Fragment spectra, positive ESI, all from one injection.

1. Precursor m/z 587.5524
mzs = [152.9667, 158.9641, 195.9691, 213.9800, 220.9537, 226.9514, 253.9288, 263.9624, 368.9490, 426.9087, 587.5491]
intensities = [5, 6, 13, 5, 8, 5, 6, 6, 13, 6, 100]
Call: Likely inorganic or metal-containing ion. Estimated probability 0.80. Retention time: 783 s.

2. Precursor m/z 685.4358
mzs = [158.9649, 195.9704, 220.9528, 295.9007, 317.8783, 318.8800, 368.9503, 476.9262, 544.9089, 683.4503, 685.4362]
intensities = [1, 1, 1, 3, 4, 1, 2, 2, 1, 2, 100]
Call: Composition C42H63NaO4P+; not identified further. This ion alone may not settle the call. Retention time: 703 s.

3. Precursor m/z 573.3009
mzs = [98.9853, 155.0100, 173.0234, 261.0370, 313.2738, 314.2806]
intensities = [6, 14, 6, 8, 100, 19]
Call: Likely the lipid LPI 16:0 (C25H49O12P, [M+H]+). Estimated probability 0.90. Retention time: 402 s.

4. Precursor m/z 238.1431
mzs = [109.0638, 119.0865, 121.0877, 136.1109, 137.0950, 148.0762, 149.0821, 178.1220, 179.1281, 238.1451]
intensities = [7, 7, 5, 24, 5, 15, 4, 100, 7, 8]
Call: Neutral losses: C2H4O2 to 178.1220. C13H20NO3+; most likely C13H19NO3 as [M+H]+. No structure assigned. Estimated probability 0.85. Retention time: 323 s.

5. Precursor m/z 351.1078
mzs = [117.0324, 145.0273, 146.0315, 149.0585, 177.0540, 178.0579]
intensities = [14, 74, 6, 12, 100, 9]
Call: Composition C17H19O8+; not identified further. Estimated probability 1.00. Retention time: 233 s.
Possible structures (probability): 30% 3-O-Feruloylquinic acid, COc1cc(C=CC(=O)OC2CC(O)(C(=O)O)CC(O)C2O)ccc1O as [M+H-H2O]+ | 10% 3-Feruloyl-1,5-quinolactone, COc1cc(C=CC(=O)OC2CC3(O)CC(OC3=O)C2O)ccc1O as [M+H]+ | 8% 4-Feruloyl-1,5-quinolactone, COc1cc(C=CC(=O)OC2C(O)CC3(O)CC2OC3=O)ccc1O as [M+H]+ | 7% 4-Feruloylquinic acid, COc1cc(C=CC(=O)OC2C(O)CC(O)(C(=O)O)CC2O)ccc1O as [M+H-H2O]+ | 4% COc1cc(C=CC(=O)OC2CC(C(=O)O)=CC(O)C2O)ccc1O as [M+H]+ | 41% other

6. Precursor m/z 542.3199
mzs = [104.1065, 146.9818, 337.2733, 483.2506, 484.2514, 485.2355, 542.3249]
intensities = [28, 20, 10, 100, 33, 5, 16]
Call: Composition C26H50NNaO7P+; not identified further. A better scan would help confirm this. Retention time: 407 s.

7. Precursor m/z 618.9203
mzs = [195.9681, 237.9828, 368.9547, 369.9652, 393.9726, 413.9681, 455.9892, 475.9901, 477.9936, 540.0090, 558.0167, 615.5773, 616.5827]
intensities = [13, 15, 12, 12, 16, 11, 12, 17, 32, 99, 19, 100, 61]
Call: Likely inorganic or metal-containing ion. A better scan would help confirm this. Estimated probability 0.78. Retention time: 728 s.

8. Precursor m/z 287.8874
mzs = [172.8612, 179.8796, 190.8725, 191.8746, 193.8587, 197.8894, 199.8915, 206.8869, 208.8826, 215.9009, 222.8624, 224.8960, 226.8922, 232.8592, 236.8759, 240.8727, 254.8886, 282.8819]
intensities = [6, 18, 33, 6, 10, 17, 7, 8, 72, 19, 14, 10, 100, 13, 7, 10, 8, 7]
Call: Likely inorganic or metal-containing ion. Estimated probability 0.80. Retention time: 798 s.

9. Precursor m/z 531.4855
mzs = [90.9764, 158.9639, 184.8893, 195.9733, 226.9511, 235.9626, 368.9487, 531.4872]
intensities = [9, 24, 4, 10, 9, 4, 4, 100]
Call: Composition C32H64N2NaO2+; not identified further. This ion alone may not settle the call. Retention time: 669 s.

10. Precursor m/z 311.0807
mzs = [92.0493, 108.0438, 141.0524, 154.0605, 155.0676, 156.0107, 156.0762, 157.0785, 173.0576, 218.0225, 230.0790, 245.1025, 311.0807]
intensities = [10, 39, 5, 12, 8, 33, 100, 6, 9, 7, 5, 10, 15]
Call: [M+H]+ of C12H14N4O4S, probably Sulfadimethoxine, COc1cc(NS(=O)(=O)c2ccc(N)cc2)nc(OC)n1. Class: Benzene and substituted derivatives. Estimated probability 0.79. Retention time: 260 s.
Possible structures for C12H14N4O4S [M+H]+ (probability): 79% Sulfadimethoxine, COc1cc(NS(=O)(=O)c2ccc(N)cc2)nc(OC)n1 | 9% sulphamoprine, COc1cc(OC)nc(NS(=O)(=O)c2ccc(N)cc2)n1 | 5% Sulfadoxine, COc1ncnc(NS(=O)(=O)c2ccc(N)cc2)c1OC | 7% other

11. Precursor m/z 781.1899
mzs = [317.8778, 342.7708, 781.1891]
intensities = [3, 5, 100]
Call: Likely siloxane background ion. A better scan would help confirm this. Estimated probability 0.93. Retention time: 628 s.

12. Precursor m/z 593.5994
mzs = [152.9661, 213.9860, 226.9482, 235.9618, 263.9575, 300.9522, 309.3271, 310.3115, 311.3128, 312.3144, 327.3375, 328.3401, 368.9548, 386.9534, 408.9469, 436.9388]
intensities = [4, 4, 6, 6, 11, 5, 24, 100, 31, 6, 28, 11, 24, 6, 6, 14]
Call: Composition C38H77N2O2+; not identified further. A better scan would help confirm this. Retention time: 715 s.

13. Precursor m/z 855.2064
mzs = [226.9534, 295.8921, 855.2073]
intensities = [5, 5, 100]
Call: Likely siloxane background ion. A better scan would help confirm this. Estimated probability 0.93. Retention time: 654 s.

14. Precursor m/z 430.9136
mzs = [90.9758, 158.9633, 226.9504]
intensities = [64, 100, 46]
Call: Reads as salt cluster ion (C6H6O12Na7+). Estimated probability 0.84. Retention time: 790 s.

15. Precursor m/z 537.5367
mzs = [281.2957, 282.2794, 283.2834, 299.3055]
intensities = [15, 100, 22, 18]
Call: [M+H]+ of C34H68N2O2; a weak lead is N-[2-(hexadecanoylamino)ethyl]hexadecanamide, CCCCCCCCCCCCCCCC(=O)NCCNC(=O)CCCCCCCCCCCCCCC or something close to it. Class: Fatty Acyls. Estimated probability 0.68. Retention time: 718 s.
Possible structures for C34H68N2O2 [M+H]+ (probability): 68% N-[2-(hexadecanoylamino)ethyl]hexadecanamide, CCCCCCCCCCCCCCCC(=O)NCCNC(=O)CCCCCCCCCCCCCCC | 32% other

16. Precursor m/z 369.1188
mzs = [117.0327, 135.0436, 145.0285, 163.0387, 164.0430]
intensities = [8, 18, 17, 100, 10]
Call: C17H21O9+; most likely C17H20O9 as [M+H]+. No structure assigned. Class: Cinnamic acids and derivatives. Estimated probability 0.99. Retention time: 179 s.
Possible structures for C17H20O9 [M+H]+ (probability): 30% Methyl chlorogenate, COC(=O)C1(O)CC(O)C(O)C(OC(=O)C=Cc2ccc(O)c(O)c2)C1 | 11% Methyl-4-O-caffeoylquinate, COC(=O)C1(O)CC(O)C(OC(=O)C=Cc2ccc(O)c(O)c2)C(O)C1 | 7% 3-O-caffeoyl-1-methylquinic acid, COC1(C(=O)O)CC(O)C(O)C(OC(=O)C=Cc2ccc(O)c(O)c2)C1 | 3% COC1(C(=O)O)CC(O)C(OC(=O)C=Cc2ccc(O)c(O)c2)C(O)C1 | 3% COC1(C(=O)O)CCC(OC(=O)C=Cc2ccc(O)c(O)c2)C(O)C1O | 46% other

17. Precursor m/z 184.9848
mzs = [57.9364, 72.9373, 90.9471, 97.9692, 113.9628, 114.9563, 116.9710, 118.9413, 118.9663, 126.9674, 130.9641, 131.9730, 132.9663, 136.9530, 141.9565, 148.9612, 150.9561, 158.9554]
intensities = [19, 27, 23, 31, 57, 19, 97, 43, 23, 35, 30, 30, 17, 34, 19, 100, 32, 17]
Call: Likely inorganic or metal-containing ion. Estimated probability 0.80. Retention time: 796 s.

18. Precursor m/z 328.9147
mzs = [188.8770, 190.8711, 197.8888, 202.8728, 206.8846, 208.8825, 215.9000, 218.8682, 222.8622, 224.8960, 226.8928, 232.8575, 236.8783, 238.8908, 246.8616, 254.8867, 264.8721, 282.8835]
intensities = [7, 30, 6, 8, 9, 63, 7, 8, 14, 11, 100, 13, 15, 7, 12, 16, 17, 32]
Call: Likely inorganic or metal-containing ion. Estimated probability 0.80. Retention time: 801 s.

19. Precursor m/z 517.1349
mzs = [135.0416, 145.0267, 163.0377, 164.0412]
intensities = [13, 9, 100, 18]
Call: Composition C25H25O12+; not identified further. A better scan would help confirm this. Estimated probability 0.98. Retention time: 246 s.

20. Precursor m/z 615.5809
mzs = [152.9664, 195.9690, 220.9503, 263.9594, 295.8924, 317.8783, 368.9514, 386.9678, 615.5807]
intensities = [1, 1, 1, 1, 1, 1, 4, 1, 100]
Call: Composition C38H76N2NaO2+; not identified further. This ion alone may not settle the call. Retention time: 715 s.

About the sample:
Source given for the study: food metagenome
Mass spectrometer: maXis
Method: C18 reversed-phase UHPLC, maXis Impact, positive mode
Material: coffee
Extract: ethanol
Data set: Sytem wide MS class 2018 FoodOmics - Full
